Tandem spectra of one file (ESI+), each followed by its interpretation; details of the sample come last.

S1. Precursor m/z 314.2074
240.134 8 C11H18N3O3+ (C4H10O lost)
202.127 8
201.124 100 C9H17N2O3+ (C6H11NO lost)
197.129 23 C10H17N2O2+ (C5H11NO2 lost)
180.108 3
169.134 35 C9H17N2O+ (C6H11NO3 lost)
156.122 4
155.118 41 C8H15N2O+ (C7H13NO3 lost)
141.139 15 C8H17N2+ (C7H11NO4 lost)
130.050 11 C5H8NO3+ (C10H20N2O lost)
129.102 15 C6H13N2O+ (C9H15NO3 lost)
120.081 12 C8H10N+ (C7H18N2O4 lost)
113.115 3
112.112 52 C7H14N+
102.056 7 C4H8NO2+
98.097 10 C6H12N+
90.055 8 C3H8NO2+
86.096 55 C5H12N+
84.081 15 C5H10N+
84.044 21 C4H6NO+
72.081 18 C4H10N+
70.065 59 C4H8N+
69.069 12 C5H9+
56.050 15 C3H6N+
Which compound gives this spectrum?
Ion C15H28N3O4+, likely [M+H]+ of C15H27N3O4; structure open. Class: Carboxylic acids and derivatives. RT 7.3 min.

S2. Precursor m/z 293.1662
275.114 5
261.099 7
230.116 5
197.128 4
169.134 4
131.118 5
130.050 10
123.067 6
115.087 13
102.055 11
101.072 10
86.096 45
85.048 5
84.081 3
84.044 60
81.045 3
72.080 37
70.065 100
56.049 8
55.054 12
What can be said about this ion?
Low-mass fragments fit 131.118 C6H15N2O+, 115.087 C5H11N2O+, 101.072 C4H9N2O+, 86.096 C5H12N+, 84.044 C4H6NO+, 72.080 C4H10N+, 70.065 C4H8N+, 56.049 C3H6N+, 55.054 C4H7+. No confident formula. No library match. RT 7.4 min.

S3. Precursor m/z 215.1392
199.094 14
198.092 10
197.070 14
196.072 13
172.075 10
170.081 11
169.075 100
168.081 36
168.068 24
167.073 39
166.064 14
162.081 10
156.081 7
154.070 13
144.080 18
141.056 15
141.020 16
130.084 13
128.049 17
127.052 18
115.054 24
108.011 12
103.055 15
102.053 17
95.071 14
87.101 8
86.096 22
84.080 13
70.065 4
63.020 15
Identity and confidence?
Ion formula C10H19N2O3+; adduct and structure open. A better scan would help confirm this. Some main peaks are unassigned, so the spectrum may be mixed. RT 7.2 min.

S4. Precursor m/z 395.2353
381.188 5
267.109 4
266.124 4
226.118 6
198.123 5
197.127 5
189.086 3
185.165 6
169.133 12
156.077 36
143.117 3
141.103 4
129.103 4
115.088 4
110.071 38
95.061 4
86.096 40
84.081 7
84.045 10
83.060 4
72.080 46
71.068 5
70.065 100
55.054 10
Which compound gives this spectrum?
Low-mass fragments fit 169.133 C9H17N2O+, 156.077 C6H10N3O2+, 110.071 C5H8N3+, 86.096 C5H12N+, 84.081 C5H10N+, 84.045 C4H6NO+, 72.080 C4H10N+, 70.065 C4H8N+. No confident formula. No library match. RT 7.2 min.

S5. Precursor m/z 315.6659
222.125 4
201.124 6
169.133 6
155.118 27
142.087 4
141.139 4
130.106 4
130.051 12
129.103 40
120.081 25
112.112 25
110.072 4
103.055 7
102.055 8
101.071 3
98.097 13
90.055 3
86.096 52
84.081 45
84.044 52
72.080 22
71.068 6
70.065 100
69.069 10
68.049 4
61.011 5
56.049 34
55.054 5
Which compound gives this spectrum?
Low-mass fragments fit 112.112 C7H14N+, 103.055 C8H7+, 102.055 C4H8NO2+, 98.097 C6H12N+, 86.096 C5H12N+, 84.081 C5H10N+, 72.080 C4H10N+, 70.065 C4H8N+, 56.049 C3H6N+. No confident formula. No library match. RT 7.3 min.

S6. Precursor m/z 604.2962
604.297 19 precursor
490.237 4
489.234 20 C24H33N4O7+ (C5H9NO2 lost)
461.239 4
441.234 7 C20H33N4O7+ (C9H9NO2 lost)
360.192 11 C19H26N3O4+
326.171 16 C15H24N3O5+
262.127 5
261.124 28 C14H17N2O3+
245.114 5 C10H17N2O5+
233.129 19 C13H17N2O2+
229.119 6 C10H17N2O4+
227.103 25 C10H15N2O4+
197.128 10 C10H17N2O2+
169.133 19 C9H17N2O+
137.078 4
136.076 59 C8H10NO+
119.049 6 C8H7O+
116.071 26 C5H10NO2+
98.060 5 C5H8NO+
91.054 6 C7H7+
84.044 6 C4H6NO+
72.080 24 C4H10N+
70.065 100 C4H8N+
Annotation?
[M+H]+ of C29H41N5O9; probably beta-casochemotide-1, CC(C)C(NC(=O)C1CCCN1C(=O)C(N)Cc1ccc(O)cc1)C(=O)NC(CCC(=O)O)C(=O)N1CCCC1C(=O)O or a near isomer. Class: Polypeptides. RT 7.4 min.
Structure candidates for C29H41N5O9 [M+H]+, most likely first: beta-casochemotide-1, CC(C)C(NC(=O)C1CCCN1C(=O)C(N)Cc1ccc(O)cc1)C(=O)NC(CCC(=O)O)C(=O)N1CCCC1C(=O)O, p=76% | other, p=24%

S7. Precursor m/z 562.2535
344.126 5
317.190 4
316.188 29 C14H26N3O5+
247.076 8 C17H11O2+
219.134 4 C9H19N2O4+
219.080 16
212.148 4
211.144 41 C11H19N2O2+
184.152 4
183.149 46 C10H19N2O+
171.076 14 C7H11N2O3+
159.058 4 C6H11N2OS+
104.053 6 C4H10NS+
86.096 13 C5H12N+
70.065 100 C4H8N+
61.010 6 C2H5S+
56.049 5 C3H6N+
Annotation?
Ion C23H40N5O9S+, likely [M+H]+ of C23H39N5O9S; structure open. RT 7.3 min.
Structure candidates for C23H39N5O9S [M+H]+, most likely first: CSCCC(NC(=O)C(N)CC(=O)O)C(=O)N1CCCC1C(=O)NC(CC(C)C)C(=O)NC(CO)C(=O)O (in silico), p=11% | other, p=89%

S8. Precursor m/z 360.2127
247.129 3
243.134 5 C11H19N2O4+ (C5H11NO2 lost)
229.118 16 C10H17N2O4+ (C6H13NO2 lost)
215.139 20 C10H19N2O3+ (C6H11NO3 lost)
201.088 7 C8H13N2O4+ (C8H17NO2 lost)
199.108 4 C9H15N2O3+ (C7H15NO3 lost)
183.150 12 C10H19N2O+ (C6H11NO5 lost)
183.113 5 C9H15N2O2+ (C7H15NO4 lost)
181.098 11
171.113 4 C8H15N2O2+ (C8H15NO4 lost)
161.092 6 C6H13N2O3+ (C10H17NO3 lost)
143.083 3
129.103 7 C6H13N2O+
120.081 5 C8H10N+
118.086 5 C5H12NO2+
116.071 7 C5H10NO2+
110.072 5 C5H8N3+
102.056 20 C4H8NO2+
90.055 7 C3H8NO2+
87.099 3
86.096 100 C5H12N+
84.080 8 C5H10N+
84.044 28 C4H6NO+
72.080 15 C4H10N+
71.068 4
70.065 76 C4H8N+
69.069 8 C5H9+
60.044 4 C2H6NO+
56.049 8 C3H6N+
Identity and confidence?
[M+H]+ of C16H29N3O6; a weak lead is Ile-Glu-Val, CCC(C)C(N)C(=O)NC(CCC(=O)O)C(=O)NC(C(=O)O)C(C)C or something close to it. RT 7.3 min.
Structure candidates for C16H29N3O6 [M+H]+, most likely first: Ile-Glu-Val, CCC(C)C(N)C(=O)NC(CCC(=O)O)C(=O)NC(C(=O)O)C(C)C, p=43% | Leu-Glu-Val, CC(C)CC(N)C(=O)NC(CCC(=O)O)C(=O)NC(C(=O)O)C(C)C, p=9% | other, p=48%

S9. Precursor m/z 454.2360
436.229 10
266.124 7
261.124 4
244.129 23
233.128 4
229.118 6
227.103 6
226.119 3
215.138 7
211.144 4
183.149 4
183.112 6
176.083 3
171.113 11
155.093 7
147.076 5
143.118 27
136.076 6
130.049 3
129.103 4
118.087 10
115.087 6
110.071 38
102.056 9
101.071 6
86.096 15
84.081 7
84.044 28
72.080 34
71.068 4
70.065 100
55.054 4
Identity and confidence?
Low-mass fragments fit 143.118 C7H15N2O+, 136.076 C8H10NO+, 118.087 C5H12NO2+, 115.087 C5H11N2O+, 110.071 C5H8N3+, 101.071 C4H9N2O+, 86.096 C5H12N+, 84.081 C5H10N+, 84.044 C4H6NO+, 72.080 C4H10N+, 70.065 C4H8N+. No confident formula. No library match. RT 7.2 min.

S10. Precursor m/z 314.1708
240.137 7
225.122 3
222.125 4
217.118 5 C9H17N2O4+ (C5H7NO lost)
201.123 13 C9H17N2O3+ (C5H7NO2 lost)
199.106 3
197.128 29 C10H17N2O2+ (C4H7NO3 lost)
183.148 6
169.133 3
155.118 9 C8H15N2O+ (C6H9NO4 lost)
147.076 3
143.118 3
130.051 17 C5H8NO3+ (C9H16N2O2 lost)
129.102 21 C6H13N2O+ (C8H11NO4 lost)
120.081 19 C8H10N+ (C6H14N2O5 lost)
115.087 4
110.071 5 C5H8N3+
103.056 7
102.054 5
98.059 4
90.055 18 C3H8NO2+
86.096 57 C5H12N+
84.080 39 C5H10N+
84.044 46 C4H6NO+
74.023 3
72.080 17 C4H10N+
71.067 4
70.065 100 C4H8N+
69.070 4 C5H9+
56.049 10 C3H6N+
55.054 6 C4H7+
What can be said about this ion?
Tentative composition C14H24N3O5+. RT 7.3 min.

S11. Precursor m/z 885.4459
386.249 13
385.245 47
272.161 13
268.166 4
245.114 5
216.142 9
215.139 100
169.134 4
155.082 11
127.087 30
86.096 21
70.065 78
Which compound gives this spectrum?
Low-mass fragments fit 155.082 C7H11N2O2+, 127.087 C6H11N2O+, 86.096 C5H12N+, 70.065 C4H8N+. No confident formula. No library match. RT 7.4 min.

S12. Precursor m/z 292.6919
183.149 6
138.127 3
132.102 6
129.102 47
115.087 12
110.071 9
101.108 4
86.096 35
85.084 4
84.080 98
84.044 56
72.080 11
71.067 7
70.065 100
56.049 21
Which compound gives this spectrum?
Low-mass fragments fit 86.096 C5H12N+, 84.080 C5H10N+, 84.044 C4H6NO+, 72.080 C4H10N+, 70.065 C4H8N+. No confident formula. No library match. RT 7.3 min.

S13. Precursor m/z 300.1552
189.124 9 C8H17N2O3+ (C5H5NO2 lost)
187.107 4 C8H15N2O3+ (C5H7NO2 lost)
183.113 6 C9H15N2O2+ (C4H7NO3 lost)
169.061 5 C7H9N2O3+ (C6H13NO2 lost)
143.117 12 C7H15N2O+ (C6H7NO4 lost)
141.066 7 C6H9N2O2+ (C7H13NO3 lost)
132.102 14 C6H14NO2+ (C7H8N2O3 lost)
130.065 13 C9H8N+ (C4H14N2O5 lost)
129.101 3
127.123 9 C7H15N2+ (C6H7NO5 lost)
113.070 4 C5H9N2O+ (C8H13NO4 lost)
98.097 4
87.099 4
86.096 100 C5H12N+
84.081 13 C5H10N+
84.044 37 C4H6NO+
70.064 17 C4H8N+
69.070 8 C5H9+
56.049 6 C3H6N+
55.054 3
Annotation?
Ion C13H22N3O5+, likely [M+H]+ of C13H21N3O5; structure open. RT 7.3 min.
Structure candidates for C13H21N3O5 [M+H]+, most likely first: CCC(C)C(NC(=O)CNC(=O)C1CCC(=O)N1)C(=O)O (in silico), p=13% | other, p=87%

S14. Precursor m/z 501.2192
277.104 5 C10H17N2O7+
260.097 3
259.093 46 C10H15N2O6+
241.082 23 C10H13N2O5+
225.124 17 C11H17N2O3+
213.087 3
198.132 6
197.129 55 C10H17N2O2+
148.061 39 C5H10NO4+
130.050 16 C5H8NO3+
129.065 3
102.055 100 C4H8NO2+
86.096 50 C5H12N+
85.048 4
84.081 3
84.044 98 C4H6NO+
70.065 11 C4H8N+
What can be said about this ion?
Ion C21H33N4O10+, likely [M+H]+ of C21H32N4O10; structure open. RT 7.3 min.
Structure candidates for C21H32N4O10 [M+H]+, most likely first: CC(C)CC(NC(=O)C1CCC(=O)N1)C(=O)NC(CCC(=O)O)C(=O)NC(CCC(=O)O)C(=O)O (in silico), p=13% | CCC(C)C(NC(=O)C1CCC(=O)N1)C(=O)NC(CCC(=O)O)C(=O)NC(CCC(=O)O)C(=O)O (in silico), p=5% | other, p=82%

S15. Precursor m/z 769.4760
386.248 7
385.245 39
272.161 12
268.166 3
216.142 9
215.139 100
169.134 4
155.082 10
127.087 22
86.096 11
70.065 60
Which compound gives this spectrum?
Low-mass fragments fit 155.082 C7H11N2O2+, 127.087 C6H11N2O+, 70.065 C4H8N+. No confident formula. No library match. RT 7.4 min.

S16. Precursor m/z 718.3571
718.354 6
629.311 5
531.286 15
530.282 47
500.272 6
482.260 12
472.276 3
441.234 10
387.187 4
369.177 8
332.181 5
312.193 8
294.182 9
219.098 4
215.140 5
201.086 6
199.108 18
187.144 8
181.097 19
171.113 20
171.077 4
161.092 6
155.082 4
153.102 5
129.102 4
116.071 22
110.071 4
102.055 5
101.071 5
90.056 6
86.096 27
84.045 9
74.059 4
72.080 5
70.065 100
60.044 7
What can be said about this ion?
Low-mass fragments fit 171.113 C8H15N2O2+, 161.092 C6H13N2O3+, 116.071 C5H10NO2+, 86.096 C5H12N+, 84.045 C4H6NO+, 70.065 C4H8N+, 60.044 C2H6NO+. No confident formula. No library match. RT 7.2 min.

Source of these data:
Species: Pseudomonas aeruginosa
Mass spectrometer: timsTOF Pro
Study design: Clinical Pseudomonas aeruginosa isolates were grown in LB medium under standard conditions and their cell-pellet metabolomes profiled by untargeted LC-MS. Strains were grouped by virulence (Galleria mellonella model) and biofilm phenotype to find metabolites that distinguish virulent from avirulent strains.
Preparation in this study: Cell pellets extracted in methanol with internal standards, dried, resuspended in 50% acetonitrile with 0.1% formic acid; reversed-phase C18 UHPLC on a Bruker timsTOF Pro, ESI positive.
Strain: isolate CH2682
Extract: methanol
Method: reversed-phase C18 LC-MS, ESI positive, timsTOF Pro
Material: bacterial cell pellet
Time: grown to OD600 about 2
Medium: LB medium
Study: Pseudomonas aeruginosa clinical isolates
